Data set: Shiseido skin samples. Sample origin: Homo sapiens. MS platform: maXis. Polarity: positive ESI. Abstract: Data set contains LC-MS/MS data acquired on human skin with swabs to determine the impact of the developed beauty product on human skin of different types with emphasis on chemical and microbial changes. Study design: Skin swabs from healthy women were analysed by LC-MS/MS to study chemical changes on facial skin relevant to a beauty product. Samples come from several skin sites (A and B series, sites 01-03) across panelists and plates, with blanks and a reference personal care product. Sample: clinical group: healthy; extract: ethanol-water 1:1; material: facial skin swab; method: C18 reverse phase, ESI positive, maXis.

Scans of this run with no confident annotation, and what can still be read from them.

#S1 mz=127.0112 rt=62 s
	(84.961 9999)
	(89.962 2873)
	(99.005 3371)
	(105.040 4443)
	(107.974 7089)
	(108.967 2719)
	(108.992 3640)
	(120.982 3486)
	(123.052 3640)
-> Likely inorganic or metal-containing ion. A better scan would help confirm this.

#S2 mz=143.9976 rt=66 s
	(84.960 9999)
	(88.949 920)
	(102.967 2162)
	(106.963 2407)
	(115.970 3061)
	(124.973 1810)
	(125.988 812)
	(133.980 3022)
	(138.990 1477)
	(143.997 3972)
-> Likely inorganic or metal-containing ion.

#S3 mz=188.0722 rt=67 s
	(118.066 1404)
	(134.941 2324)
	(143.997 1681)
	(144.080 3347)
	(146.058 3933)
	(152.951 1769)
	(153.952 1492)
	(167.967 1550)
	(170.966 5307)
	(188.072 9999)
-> The ion is C11H10NO2+. A better scan would help confirm this. Some main peaks are unassigned, so the spectrum may be mixed.

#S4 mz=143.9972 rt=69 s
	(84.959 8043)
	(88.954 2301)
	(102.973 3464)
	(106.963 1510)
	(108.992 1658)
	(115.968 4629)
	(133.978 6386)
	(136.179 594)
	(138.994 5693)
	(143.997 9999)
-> Likely inorganic or metal-containing ion.

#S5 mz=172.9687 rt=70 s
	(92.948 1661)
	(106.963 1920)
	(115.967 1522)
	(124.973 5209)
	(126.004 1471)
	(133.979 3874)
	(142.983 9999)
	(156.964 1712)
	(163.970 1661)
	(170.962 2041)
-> Likely inorganic or metal-containing ion.

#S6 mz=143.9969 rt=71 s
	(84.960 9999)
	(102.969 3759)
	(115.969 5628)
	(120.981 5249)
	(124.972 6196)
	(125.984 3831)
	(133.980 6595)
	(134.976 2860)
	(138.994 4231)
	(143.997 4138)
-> Likely inorganic or metal-containing ion.

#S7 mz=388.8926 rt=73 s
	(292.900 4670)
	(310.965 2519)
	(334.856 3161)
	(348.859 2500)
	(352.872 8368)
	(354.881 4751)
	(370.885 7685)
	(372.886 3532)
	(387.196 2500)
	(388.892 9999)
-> Mass differences fit H2O to 370.885, 2 H2O to 352.872.

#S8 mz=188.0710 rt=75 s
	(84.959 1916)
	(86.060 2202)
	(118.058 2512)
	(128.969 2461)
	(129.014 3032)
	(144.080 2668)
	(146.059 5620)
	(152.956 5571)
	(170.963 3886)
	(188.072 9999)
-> Tentative composition C11H10NO2+.

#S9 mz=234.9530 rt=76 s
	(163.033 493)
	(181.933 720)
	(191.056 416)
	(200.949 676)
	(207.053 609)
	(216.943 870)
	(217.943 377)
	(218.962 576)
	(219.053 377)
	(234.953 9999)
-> Likely inorganic or metal-containing ion. A better scan would help confirm this.

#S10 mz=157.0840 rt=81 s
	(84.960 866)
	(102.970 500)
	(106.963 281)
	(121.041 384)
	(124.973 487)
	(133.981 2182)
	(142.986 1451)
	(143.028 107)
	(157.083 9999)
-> Likely inorganic or metal-containing ion.

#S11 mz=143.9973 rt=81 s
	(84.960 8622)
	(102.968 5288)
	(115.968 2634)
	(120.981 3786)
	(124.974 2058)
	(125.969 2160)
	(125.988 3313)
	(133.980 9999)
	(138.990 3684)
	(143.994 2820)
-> Likely inorganic or metal-containing ion.

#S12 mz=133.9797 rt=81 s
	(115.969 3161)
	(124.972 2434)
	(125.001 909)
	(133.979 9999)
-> Likely inorganic or metal-containing ion. A better scan would help confirm this.

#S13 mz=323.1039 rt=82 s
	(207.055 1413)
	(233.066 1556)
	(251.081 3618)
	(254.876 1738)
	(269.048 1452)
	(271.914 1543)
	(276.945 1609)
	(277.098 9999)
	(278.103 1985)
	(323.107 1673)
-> Tentative composition C18H15N2O4+. A better scan would help confirm this.

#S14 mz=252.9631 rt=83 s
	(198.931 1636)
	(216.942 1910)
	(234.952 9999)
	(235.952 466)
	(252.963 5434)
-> Likely inorganic or metal-containing ion.

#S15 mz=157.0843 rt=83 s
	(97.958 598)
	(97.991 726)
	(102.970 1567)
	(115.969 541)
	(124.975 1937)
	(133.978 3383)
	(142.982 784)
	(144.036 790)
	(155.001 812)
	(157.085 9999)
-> Likely inorganic or metal-containing ion.
